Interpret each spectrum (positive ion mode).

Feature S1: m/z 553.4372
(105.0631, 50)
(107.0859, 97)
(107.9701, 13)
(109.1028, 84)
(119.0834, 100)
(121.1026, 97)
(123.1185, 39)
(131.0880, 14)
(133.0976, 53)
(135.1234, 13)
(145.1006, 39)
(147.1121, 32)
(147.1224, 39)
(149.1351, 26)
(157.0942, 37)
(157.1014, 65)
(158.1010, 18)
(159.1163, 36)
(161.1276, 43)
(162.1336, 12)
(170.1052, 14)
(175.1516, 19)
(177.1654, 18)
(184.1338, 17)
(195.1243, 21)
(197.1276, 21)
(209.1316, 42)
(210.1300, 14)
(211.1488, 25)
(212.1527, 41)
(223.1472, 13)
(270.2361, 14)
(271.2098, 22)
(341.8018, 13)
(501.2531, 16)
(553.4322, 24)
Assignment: Ion formula probably C40H57O+. Some main peaks are unassigned, so the spectrum may be mixed. Retention time: 388 s. Collision energy 20.

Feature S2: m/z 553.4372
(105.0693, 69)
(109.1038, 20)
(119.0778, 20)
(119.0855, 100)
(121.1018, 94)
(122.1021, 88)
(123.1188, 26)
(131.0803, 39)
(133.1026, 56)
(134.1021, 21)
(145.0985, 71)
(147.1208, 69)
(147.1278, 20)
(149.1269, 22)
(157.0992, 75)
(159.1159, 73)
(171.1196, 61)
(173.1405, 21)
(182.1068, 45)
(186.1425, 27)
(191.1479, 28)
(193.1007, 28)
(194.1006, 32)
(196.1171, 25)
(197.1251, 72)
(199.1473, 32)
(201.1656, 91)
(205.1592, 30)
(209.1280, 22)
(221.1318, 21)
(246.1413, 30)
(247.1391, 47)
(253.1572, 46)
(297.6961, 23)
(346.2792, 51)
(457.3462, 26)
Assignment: Composition C40H57O+; not identified further. This scan alone may not settle the call. Some main peaks are unassigned, so the spectrum may be mixed. Retention time: 388 s. Collision energy 20.

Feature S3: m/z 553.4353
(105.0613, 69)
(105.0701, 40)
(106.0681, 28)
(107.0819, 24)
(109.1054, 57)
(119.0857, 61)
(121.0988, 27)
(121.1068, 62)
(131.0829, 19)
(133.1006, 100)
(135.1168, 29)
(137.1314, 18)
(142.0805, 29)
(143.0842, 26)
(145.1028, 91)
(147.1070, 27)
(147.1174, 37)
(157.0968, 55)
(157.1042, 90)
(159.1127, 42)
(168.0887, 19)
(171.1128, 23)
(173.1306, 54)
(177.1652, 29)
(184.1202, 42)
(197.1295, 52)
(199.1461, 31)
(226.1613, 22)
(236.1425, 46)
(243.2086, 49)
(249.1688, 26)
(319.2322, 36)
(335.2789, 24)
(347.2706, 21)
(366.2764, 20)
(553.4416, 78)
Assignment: Composition C40H57O+; not identified further. This scan alone may not settle the call. Some main peaks are unassigned, so the spectrum may be mixed. Retention time: 389 s. Collision energy 20.

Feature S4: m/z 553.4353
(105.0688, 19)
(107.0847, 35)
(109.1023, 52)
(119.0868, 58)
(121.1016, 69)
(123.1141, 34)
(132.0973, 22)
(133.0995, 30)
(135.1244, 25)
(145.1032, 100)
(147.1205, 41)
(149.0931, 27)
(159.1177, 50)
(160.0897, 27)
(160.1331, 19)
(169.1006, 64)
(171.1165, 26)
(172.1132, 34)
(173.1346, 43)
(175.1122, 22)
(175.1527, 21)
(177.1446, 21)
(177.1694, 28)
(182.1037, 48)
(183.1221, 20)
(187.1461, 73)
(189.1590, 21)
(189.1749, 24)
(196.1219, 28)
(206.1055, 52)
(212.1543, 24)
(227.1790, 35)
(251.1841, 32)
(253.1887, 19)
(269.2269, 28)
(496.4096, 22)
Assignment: Composition C40H57O+; not identified further. This scan alone may not settle the call. Some main peaks are unassigned, so the spectrum may be mixed. Retention time: 390 s. Collision energy 20.

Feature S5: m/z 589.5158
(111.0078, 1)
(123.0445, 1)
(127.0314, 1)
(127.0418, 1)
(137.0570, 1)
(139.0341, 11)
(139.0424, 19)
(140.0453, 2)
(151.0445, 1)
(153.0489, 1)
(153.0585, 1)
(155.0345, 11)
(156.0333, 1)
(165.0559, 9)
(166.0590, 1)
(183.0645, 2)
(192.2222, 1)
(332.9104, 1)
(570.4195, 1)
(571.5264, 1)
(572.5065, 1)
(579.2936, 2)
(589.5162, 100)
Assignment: Ion formula probably C38H69O4+. This scan alone may not settle the call. Retention time: 392 s. Collision energy 20.

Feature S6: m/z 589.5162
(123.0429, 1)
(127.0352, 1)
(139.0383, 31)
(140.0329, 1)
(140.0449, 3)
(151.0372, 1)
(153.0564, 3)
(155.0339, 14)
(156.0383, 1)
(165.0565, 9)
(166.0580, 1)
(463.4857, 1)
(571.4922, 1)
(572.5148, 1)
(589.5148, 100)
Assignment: Ion formula probably C38H69O4+. Retention time: 392 s. Collision energy 20.
Peaks: 589.5148 C38H69O4+ precursor | 165.0565 C9H9O3+ | 155.0339 C7H7O4+ | 153.0564 C8H9O3+ | 151.0372 C8H7O3+ | 139.0383 C7H7O3+

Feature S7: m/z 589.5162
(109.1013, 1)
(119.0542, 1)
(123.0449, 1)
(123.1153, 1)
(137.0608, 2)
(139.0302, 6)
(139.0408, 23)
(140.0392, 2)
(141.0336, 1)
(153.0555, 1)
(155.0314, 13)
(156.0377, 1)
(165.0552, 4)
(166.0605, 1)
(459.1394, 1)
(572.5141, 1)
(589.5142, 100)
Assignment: Ion formula probably C38H69O4+. Retention time: 393 s. Collision energy 20.
Peaks: 589.5142 C38H69O4+ precursor | 165.0552 C9H9O3+ | 153.0555 C8H9O3+ | 139.0408 C7H7O3+ | 137.0608 C8H9O2+

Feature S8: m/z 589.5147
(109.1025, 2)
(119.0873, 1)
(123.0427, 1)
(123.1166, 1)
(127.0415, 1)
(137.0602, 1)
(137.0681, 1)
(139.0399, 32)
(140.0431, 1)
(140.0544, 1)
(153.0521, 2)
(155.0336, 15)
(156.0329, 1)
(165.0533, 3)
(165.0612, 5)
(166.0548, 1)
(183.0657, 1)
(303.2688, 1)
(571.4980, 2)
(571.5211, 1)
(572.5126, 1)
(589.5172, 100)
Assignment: Ion formula probably C38H69O4+. Retention time: 394 s. Collision energy 20.
Peaks: 589.5172 C38H69O4+ precursor | 165.0533 C9H9O3+ | 155.0336 C7H7O4+ | 139.0399 C7H7O3+ | 123.1166 C9H15+ | 109.1025 C8H13+

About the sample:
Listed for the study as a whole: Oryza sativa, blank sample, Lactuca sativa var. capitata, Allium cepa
Acquired on: Waters Xevo G2 Q-Tof
Run details: tissue: leaf, stem; organism: Allium tuberosum; growth med: soil (promix and vermiculite)
Project: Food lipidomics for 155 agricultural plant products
